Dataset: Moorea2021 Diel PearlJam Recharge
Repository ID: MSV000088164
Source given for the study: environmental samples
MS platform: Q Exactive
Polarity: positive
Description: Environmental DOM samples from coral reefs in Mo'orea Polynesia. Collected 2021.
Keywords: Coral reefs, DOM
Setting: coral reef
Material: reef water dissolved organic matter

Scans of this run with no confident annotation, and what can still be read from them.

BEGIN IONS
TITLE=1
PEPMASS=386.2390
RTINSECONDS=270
83.086 22 C6H11+
87.044 5 C4H7O2+
89.060 5 C4H9O2+
99.044 4 C5H7O2+
100.112 5
114.091 100
127.075 4 C7H11O2+
128.107 62
133.086 5 C6H13O3+
145.134 8
226.192 4
227.176 5
242.139 13
255.171 68
333.134 5
351.144 6
358.271 8
368.255 7
END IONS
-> Composition C16H36NO9+; not identified further. A better scan would help confirm this. (p = 0.98)

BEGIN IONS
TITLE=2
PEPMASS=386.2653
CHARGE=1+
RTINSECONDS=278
87.044 8 C4H7O2+
89.060 6
103.039 6 C4H7O3+
114.092 100 C6H12NO+
131.118 6 C6H15N2O+
133.086 4
227.176 50 C12H23N2O2+
255.171 5 C13H23N2O3+
259.134 5
287.132 8
305.142 10
315.127 5
323.154 6
333.139 12
351.111 7
351.149 17
354.239 10 C18H32N3O4+
369.158 8
END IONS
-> Likely formula C19H35N3O5 ([M+H]+, ion C19H36N3O5+). (p = 0.87)

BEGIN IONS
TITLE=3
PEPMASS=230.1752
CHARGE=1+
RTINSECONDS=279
84.081 2
112.112 31 C7H14N+
130.123 37 C7H16NO+
174.112 100 C8H16NO3+
230.175 34 C12H24NO3+ (precursor)
END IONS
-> [M+H]+ of C12H23NO3, probably Icaridin, CCC(C)OC(=O)N1CCCCC1CCO. (p = 0.81).
Structure candidates for C12H23NO3 [M+H]+, most likely first: 81% Icaridin, CCC(C)OC(=O)N1CCCCC1CCO; 19% none of these

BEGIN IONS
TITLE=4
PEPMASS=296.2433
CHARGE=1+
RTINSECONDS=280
99.081 3
115.076 3
117.091 83 C6H13O2+
135.102 5 C6H15O3+
175.133 21
193.143 5 C9H21O4+
233.175 4
251.186 100 C12H27O5+
END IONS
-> Tentatively CCOCC(C)OCC(C)OCC(C)OCC(C)O (C14H30O5, [M+NH4]+). Class: Organooxygen compounds. (p = 0.62).
Structure candidates for C14H30O5 [M+NH4]+, most likely first: 62% CCOCC(C)OCC(C)OCC(C)OCC(C)O; 6% 2-[2-[2-(2-ethoxypropoxy)propoxy]propoxy]propan-1-ol, CCOC(C)COC(C)COC(C)COC(C)CO; 32% none of these

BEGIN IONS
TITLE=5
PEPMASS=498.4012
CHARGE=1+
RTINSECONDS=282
100.112 15
182.154 4 C11H20NO+
209.165 20
210.149 16 C12H20NO2+
226.191 8
326.280 3
336.228 7
435.333 27 C23H47O7+
453.344 100 C23H49O8+
END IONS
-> Best ion formula, uncertain: C25H56NO8+. The call may need more than this one scan. (p = 0.60).
Structure candidates for C25H52O8 [M+NH4]+, most likely first: 35% CCCCCCCCCCCOCCOCCOCCOCCOCCOCCOCCO; 65% none of these

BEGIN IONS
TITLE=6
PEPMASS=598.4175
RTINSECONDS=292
100.112 15 C6H14N+
114.092 100 C6H12NO+
128.071 8 C6H10NO2+
182.154 8 C11H20NO+
209.165 10 C12H21N2O+
210.149 50 C12H20NO2+
224.129 8 C12H18NO3+
227.176 7 C12H23N2O2+
228.160 17 C12H22NO3+
237.158 10
241.155 8 C12H21N2O3+
337.214 13
341.245 7
357.286 10 C18H37N4O3+
358.271 11 C18H36N3O4+
467.323 8 C24H43N4O5+
580.410 7
598.419 60 C30H56N5O7+ (precursor)
END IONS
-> Likely formula C30H55N5O7 ([M+H]+, ion C30H56N5O7+). (p = 0.88)

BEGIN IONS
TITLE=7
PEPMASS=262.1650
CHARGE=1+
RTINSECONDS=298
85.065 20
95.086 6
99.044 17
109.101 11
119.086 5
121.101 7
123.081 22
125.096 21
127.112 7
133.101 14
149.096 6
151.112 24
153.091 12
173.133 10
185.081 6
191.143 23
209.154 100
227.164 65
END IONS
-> Composition C12H24NO5+; not identified further. A better scan would help confirm this.

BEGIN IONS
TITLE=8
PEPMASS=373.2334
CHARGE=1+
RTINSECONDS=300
100.076 53 C5H10NO+
100.112 13 C6H14N+
101.060 8 C5H9O2+
114.055 22 C5H8NO2+
114.091 100 C6H12NO+
115.076 19 C6H11O2+
129.055 6 C6H9O3+
168.138 7 C10H18NO+
182.154 10 C11H20NO+
192.102 31 C11H14NO2+
196.133 57 C11H18NO2+
210.113 13 C11H16NO3+
210.149 22 C12H20NO2+
228.160 16 C12H22NO3+
242.139 45 C12H20NO4+
323.197 22 C17H27N2O4+
355.223 12 C18H31N2O5+
373.233 43 C18H33N2O6+ (precursor)
END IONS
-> Tentatively O=C(O)CCCCCNC(=O)CCCCC(=O)NCCCCCC(=O)O or a related isomer (C18H32N2O6, [M+H]+). (p = 0.52)
